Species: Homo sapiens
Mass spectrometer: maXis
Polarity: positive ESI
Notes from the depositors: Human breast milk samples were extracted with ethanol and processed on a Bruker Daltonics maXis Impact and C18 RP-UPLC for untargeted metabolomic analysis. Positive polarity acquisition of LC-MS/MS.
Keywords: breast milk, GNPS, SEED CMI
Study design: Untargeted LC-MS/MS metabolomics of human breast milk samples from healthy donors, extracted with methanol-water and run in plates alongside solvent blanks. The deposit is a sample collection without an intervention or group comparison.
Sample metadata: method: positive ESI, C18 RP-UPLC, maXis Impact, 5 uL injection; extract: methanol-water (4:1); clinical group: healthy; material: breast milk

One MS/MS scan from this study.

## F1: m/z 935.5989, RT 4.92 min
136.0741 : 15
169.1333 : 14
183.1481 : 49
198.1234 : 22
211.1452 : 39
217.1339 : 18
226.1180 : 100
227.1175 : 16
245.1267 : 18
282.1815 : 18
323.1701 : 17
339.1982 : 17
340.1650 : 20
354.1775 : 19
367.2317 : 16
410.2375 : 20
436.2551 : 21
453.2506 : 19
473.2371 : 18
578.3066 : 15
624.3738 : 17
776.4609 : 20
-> No annotation.
